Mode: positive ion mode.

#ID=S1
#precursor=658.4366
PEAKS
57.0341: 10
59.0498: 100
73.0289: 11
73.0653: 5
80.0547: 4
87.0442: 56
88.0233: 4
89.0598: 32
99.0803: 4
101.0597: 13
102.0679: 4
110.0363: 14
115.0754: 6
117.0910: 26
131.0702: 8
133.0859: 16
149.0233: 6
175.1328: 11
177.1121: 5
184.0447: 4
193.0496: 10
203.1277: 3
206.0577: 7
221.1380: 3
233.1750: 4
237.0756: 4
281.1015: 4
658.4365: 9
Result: Ion formula probably C31H64NO13+. This spectrum alone may not be enough to confirm it. The spectrum may be mixed. It comes off at 13.3 min. CE 30.
Peak assignments: 658.4365: C31H64NO13+ precursor; 193.0496: C10H9O4+; 177.1121: C8H17O4+; 175.1328: C9H19O3+; 149.0233: C8H5O3+; 131.0702: C6H11O3+; 117.0910: C6H13O2+; 115.0754: C6H11O2+; 110.0363: C6H6O2+•; 101.0597: C5H9O2+; 89.0598: C4H9O2+; 87.0442: C4H7O2+; 73.0653: C4H9O+; 73.0289: C3H5O2+; 59.0498: C3H7O+; 57.0341: C3H5O+

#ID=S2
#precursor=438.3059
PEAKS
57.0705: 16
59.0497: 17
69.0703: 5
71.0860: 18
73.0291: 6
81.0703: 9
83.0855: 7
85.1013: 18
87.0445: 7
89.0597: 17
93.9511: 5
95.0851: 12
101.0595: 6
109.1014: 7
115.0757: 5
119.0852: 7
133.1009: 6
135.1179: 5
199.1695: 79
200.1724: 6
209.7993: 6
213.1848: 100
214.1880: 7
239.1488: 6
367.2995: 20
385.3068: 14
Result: Ion formula probably C21H44NO8+. It comes off at 13.3 min. CE 30.
Peak assignments: 239.1488: C10H23O6+; 213.1848: C13H25O2+; 199.1695: C12H23O2+; 119.0852: C9H11+; 115.0757: C6H11O2+; 109.1014: C8H13+; 101.0595: C5H9O2+; 95.0851: C7H11+; 89.0597: C4H9O2+; 87.0445: C4H7O2+; 85.1013: C6H13+; 83.0855: C6H11+; 81.0703: C6H9+; 73.0291: C3H5O2+; 71.0860: C5H11+; 69.0703: C5H9+; 59.0497: C3H7O+; 57.0705: C4H9+

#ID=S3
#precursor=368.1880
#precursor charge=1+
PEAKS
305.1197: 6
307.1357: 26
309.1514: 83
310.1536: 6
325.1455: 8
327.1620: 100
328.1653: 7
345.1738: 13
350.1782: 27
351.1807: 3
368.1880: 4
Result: Mass differences fit H2O to 350.1782. Formula candidates: C19H30NO4S+ 0.84. Top candidate: [M+H]+ of C19H29NO4S. If C19H30NO4S+: fragment formulas: 350.1782 C19H28NO3S+, 327.1620 C17H27O4S+, 325.1455 C17H25O4S+, 309.1514 C17H25O3S+, 307.1357 C17H23O3S+, 305.1197 C17H21O3S+. It comes off at 13.3 min. CE 30.

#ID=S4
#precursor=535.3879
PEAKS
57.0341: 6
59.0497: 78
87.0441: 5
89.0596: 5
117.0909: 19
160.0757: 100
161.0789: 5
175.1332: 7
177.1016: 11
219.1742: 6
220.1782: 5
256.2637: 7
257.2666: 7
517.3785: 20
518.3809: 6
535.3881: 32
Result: Mass differences fit H2O to 517.3785. Small ions: 117.0909 C6H13O2+, 89.0596 C4H9O2+, 87.0441 C4H7O2+, 59.0497 C3H7O+, 57.0341 C3H5O+. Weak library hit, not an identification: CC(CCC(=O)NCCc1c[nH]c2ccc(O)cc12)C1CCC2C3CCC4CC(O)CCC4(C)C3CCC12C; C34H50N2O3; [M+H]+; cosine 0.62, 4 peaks. It comes off at 13.4 min. CE 30.

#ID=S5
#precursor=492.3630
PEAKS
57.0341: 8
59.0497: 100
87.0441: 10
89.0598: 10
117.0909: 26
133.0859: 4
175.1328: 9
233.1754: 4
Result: Small ions: 117.0909 C6H13O2+, 89.0598 C4H9O2+, 87.0441 C4H7O2+, 59.0497 C3H7O+, 57.0341 C3H5O+. It comes off at 13.4 min. CE 30.

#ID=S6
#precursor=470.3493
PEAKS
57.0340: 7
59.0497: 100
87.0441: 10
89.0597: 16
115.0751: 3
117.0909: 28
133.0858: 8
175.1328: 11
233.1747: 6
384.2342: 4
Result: Small ions: 117.0909 C6H13O2+, 89.0597 C4H9O2+, 87.0441 C4H7O2+, 59.0497 C3H7O+, 57.0340 C3H5O+. Formula candidates: C26H48NO6+ 0.35. It comes off at 13.4 min. CE 30.

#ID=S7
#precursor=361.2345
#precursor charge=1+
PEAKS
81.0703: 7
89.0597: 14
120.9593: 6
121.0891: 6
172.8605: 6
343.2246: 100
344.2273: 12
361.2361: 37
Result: C20H34NaO4+; most likely C20H34O4 as [M+Na]+. No structure assigned. It comes off at 13.4 min. CE 30.
Peak assignments: 361.2361: C20H34NaO4+ precursor; 343.2246: C20H32NaO3+; 81.0703: C6H9+

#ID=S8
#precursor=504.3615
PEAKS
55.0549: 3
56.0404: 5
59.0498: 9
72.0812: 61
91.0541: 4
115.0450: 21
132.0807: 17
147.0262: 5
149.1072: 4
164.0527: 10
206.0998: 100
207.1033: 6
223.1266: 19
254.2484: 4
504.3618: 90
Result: Small ions: 132.0807 C9H10N+, 72.0812 C4H10N+, 59.0498 C3H7O+. It comes off at 13.5 min. CE 30.

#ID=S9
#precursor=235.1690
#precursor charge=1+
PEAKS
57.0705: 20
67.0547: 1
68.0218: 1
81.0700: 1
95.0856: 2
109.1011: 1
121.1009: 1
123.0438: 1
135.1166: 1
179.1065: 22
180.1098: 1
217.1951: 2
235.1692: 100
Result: Likely 3,5-Ditert-butyl-4-hydroxybenzaldehyde, CC(C)(C)c1cc(C=O)cc(C(C)(C)C)c1O (C15H22O2, [M+H]+). It comes off at 13.5 min. CE 30.
Peak assignments: 235.1692: C15H23O2+ precursor; 179.1065: C11H15O2+ (piece *c1cc(C=O)cc(C(C)(C)C)c1O); 123.0438: C7H7O2+; 95.0856: C7H11+; 81.0700: C6H9+; 57.0705: C4H9+ (piece *C(C)(C)C)
Possible structures for C15H22O2 [M+H]+ (probability): 3,5-Ditert-butyl-4-hydroxybenzaldehyde, CC(C)(C)c1cc(C=O)cc(C(C)(C)C)c1O: 0.86; 3,5-Di-tert-butylsalicylaldehyde, CC(C)(C)c1cc(C=O)c(O)c(C(C)(C)C)c1: 0.06; not listed: 0.08

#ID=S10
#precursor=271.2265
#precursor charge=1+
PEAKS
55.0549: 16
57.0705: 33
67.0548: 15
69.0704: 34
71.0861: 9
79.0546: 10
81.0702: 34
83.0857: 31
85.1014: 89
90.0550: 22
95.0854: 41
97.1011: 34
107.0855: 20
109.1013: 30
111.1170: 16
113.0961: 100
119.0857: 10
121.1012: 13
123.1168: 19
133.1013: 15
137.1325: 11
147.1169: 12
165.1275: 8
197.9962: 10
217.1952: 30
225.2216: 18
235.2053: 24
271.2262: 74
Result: C16H31O3+; most likely C16H30O3 as [M+H]+. No structure assigned. It comes off at 13.5 min. CE 30.
Peak assignments: 271.2262: C16H31O3+ precursor; 235.2053: C16H27O+; 225.2216: C15H29O+; 217.1952: C16H25+; 147.1169: C11H15+; 137.1325: C10H17+; 123.1168: C9H15+; 121.1012: C9H13+; 119.0857: C9H11+; 113.0961: C7H13O+; 111.1170: C8H15+; 109.1013: C8H13+; 107.0855: C8H11+; 97.1011: C7H13+; 95.0854: C7H11+; 85.1014: C6H13+; 83.0857: C6H11+; 81.0702: C6H9+; 79.0546: C6H7+; 71.0861: C5H11+; 69.0704: C5H9+; 67.0548: C5H7+; 57.0705: C4H9+; 55.0549: C4H7+

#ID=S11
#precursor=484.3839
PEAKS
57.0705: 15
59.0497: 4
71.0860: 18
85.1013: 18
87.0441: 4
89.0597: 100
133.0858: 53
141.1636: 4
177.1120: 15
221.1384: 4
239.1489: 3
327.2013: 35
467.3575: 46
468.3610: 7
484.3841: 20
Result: Tentatively CCCCCCCCCCOCCOCCOCCOCCOCCOCCOCCO or a related isomer (C24H50O8, [M+NH4]+). Class: Organooxygen compounds. It comes off at 13.5 min. CE 30.
Peak assignments: 484.3841: C24H54NO8+ precursor; 467.3575: C24H51O8+; 327.2013: C14H31O8+; 177.1120: C8H17O4+; 89.0597: C4H9O2+; 85.1013: C6H13+; 71.0860: C5H11+; 57.0705: C4H9+
Possible structures for C24H50O8 [M+NH4]+ (probability): CCCCCCCCCCOCCOCCOCCOCCOCCOCCOCCO: 0.67; not listed: 0.33

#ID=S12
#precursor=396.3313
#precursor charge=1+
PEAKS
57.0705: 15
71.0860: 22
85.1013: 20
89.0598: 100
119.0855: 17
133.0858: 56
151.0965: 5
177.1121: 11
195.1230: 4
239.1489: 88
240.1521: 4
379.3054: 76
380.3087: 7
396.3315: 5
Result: Tentatively 2-[2-[2-[2-(2-decoxyethoxy)ethoxy]ethoxy]ethoxy]ethanol, CCCCCCCCCCOCCOCCOCCOCCOCCO or a related isomer (C20H42O6, [M+NH4]+). It comes off at 13.5 min. CE 30.
Peak assignments: 396.3315: C20H46NO6+ precursor; 379.3054: C20H43O6+; 239.1489: C10H23O6+; 177.1121: C8H17O4+; 151.0965: C6H15O4+; 119.0855: C9H11+; 89.0598: C4H9O2+; 85.1013: C6H13+; 71.0860: C5H11+; 57.0705: C4H9+
Possible structures for C20H42O6 [M+NH4]+ (probability): 2-[2-[2-[2-(2-decoxyethoxy)ethoxy]ethoxy]ethoxy]ethanol, CCCCCCCCCCOCCOCCOCCOCCOCCO: 0.56; CCCCC(C)CCCCOCCOCCOCCOCCOCCO: 0.06; CCCCCC(CCC)COCCOCCOCCOCCOCCO: 0.04; not listed: 0.34

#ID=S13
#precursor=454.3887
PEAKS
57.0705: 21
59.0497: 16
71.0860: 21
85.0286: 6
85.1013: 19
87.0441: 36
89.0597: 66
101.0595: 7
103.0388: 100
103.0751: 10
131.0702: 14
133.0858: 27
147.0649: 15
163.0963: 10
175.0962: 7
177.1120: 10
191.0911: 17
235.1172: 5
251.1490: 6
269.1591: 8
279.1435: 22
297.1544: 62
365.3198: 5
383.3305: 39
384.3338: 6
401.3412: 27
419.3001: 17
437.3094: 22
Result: Ion formula probably C27H52NO4+. The spectrum may be mixed. It comes off at 13.5 min. CE 30.
Peak assignments: 401.3412: C27H45O2+; 383.3305: C27H43O+; 365.3198: C27H41+; 175.0962: C8H15O4+; 163.0963: C7H15O4+; 147.0649: C6H11O4+; 131.0702: C6H11O3+; 103.0751: C5H11O2+; 103.0388: C4H7O3+; 101.0595: C5H9O2+; 87.0441: C4H7O2+; 85.1013: C6H13+; 85.0286: C4H5O2+; 71.0860: C5H11+; 59.0497: C3H7O+; 57.0705: C4H9+
Possible structures for C27H48O4 [M+NH4]+ (probability): 5beta-cholestane-3alpha,7alpha,12alpha,26-tetrol, CC(CO)CCCC(C)C1CCC2C3C(O)CC4CC(O)CCC4(C)C3CC(O)C12C: 0.20; Cholestane-3,7,12,25-tetrol, CC(CCCC(C)(C)O)C1CCC2C3C(O)CC4CC(O)CCC4(C)C3CC(O)C12C: 0.07; not listed: 0.73

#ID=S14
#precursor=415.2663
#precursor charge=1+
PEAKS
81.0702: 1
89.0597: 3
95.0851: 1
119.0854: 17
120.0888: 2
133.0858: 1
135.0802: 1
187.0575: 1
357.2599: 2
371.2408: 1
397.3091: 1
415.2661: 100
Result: Tentatively 2-[2-[2-[2-(2-decoxyethoxy)ethoxy]ethoxy]ethoxy]acetic acid, CCCCCCCCCCOCCOCCOCCOCCOCC(=O)O or a related isomer (C20H40O7, [M+Na]+). It comes off at 13.5 min. CE 30.
Peak assignments: 415.2661: C20H40NaO7+ precursor; 371.2408: C18H36NaO6+; 357.2599: C18H38NaO5+; 187.0575: C6H12NaO5+; 135.0802: C9H11O+; 119.0854: C9H11+; 95.0851: C7H11+; 89.0597: C4H9O2+; 81.0702: C6H9+
Possible structures for C20H40O7 [M+Na]+ (probability): 2-[2-[2-[2-(2-decoxyethoxy)ethoxy]ethoxy]ethoxy]acetic acid, CCCCCCCCCCOCCOCCOCCOCCOCC(=O)O: 0.67; not listed: 0.33

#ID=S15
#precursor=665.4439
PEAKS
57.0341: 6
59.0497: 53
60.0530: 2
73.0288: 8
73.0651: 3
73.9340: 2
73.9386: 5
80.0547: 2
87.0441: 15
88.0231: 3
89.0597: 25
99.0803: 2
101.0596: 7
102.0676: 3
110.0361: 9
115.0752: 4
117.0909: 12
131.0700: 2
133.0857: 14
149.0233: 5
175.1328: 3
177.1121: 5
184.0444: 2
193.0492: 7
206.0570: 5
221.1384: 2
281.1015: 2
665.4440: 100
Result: C32H66NaO12+; most likely C32H66O12 as [M+Na]+. No structure assigned. This ion alone may not settle the call. It comes off at 13.5 min. CE 30.
Peak assignments: 665.4440: C32H66NaO12+ precursor; 281.1015: C14H17O6+; 221.1384: C10H21O5+; 193.0492: C10H9O4+; 177.1121: C8H17O4+; 175.1328: C9H19O3+; 149.0233: C8H5O3+; 117.0909: C6H13O2+; 115.0752: C6H11O2+; 110.0361: C6H6O2+•; 101.0596: C5H9O2+; 99.0803: C6H11O+; 89.0597: C4H9O2+; 87.0441: C4H7O2+; 73.0651: C4H9O+; 73.0288: C3H5O2+; 59.0497: C3H7O+; 57.0341: C3H5O+

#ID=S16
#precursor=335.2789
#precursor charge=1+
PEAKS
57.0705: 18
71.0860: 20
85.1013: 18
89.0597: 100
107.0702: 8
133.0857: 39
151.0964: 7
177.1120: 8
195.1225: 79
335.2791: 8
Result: Tentatively 2-[2-[2-(2-decoxyethoxy)ethoxy]ethoxy]ethanol, CCCCCCCCCCOCCOCCOCCOCCO or a related isomer (C18H38O5, [M+H]+). It comes off at 13.6 min. CE 30.
Peak assignments: 335.2791: C18H39O5+ precursor; 195.1225: C8H19O5+; 151.0964: C6H15O4+; 107.0702: C4H11O3+; 85.1013: C6H13+; 71.0860: C5H11+; 57.0705: C4H9+
Possible structures for C18H38O5 [M+H]+ (probability): 2-[2-[2-(2-decoxyethoxy)ethoxy]ethoxy]ethanol, CCCCCCCCCCOCCOCCOCCOCCO: 0.69; not listed: 0.31

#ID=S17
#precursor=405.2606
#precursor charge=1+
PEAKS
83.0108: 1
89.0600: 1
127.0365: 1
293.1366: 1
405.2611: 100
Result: Ion formula probably C22H38NaO5+. This scan alone may not settle the call. It comes off at 13.7 min. CE 30.
Peak assignments: 405.2611: C22H38NaO5+ precursor; 293.1366: C14H22NaO5+; 127.0365: C4H8NaO3+; 83.0108: C2H4NaO2+

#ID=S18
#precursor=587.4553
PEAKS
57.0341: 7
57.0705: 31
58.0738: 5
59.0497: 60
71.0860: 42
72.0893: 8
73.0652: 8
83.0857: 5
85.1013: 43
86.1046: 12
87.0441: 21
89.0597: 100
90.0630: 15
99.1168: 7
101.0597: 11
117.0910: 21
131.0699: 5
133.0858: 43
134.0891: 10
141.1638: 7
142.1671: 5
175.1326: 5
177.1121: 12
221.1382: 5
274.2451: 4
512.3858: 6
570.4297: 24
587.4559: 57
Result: Tentatively CCCCCCCCCCCOCCOCCOCCOCCOCCOCCOCCOCCOCCO or a related isomer (C29H60O10, [M+NH4]+). The selected precursor is its M+1 isotope peak. It comes off at 13.7 min. CE 30.

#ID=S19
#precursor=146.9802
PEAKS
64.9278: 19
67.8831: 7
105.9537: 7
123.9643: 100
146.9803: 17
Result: Reads as magnesium adduct ion (MgC2H4N2O2Cl+). It comes off at 13.7 min. CE 30.

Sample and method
Instrument: Thermo Scientific Q Exactive Plus
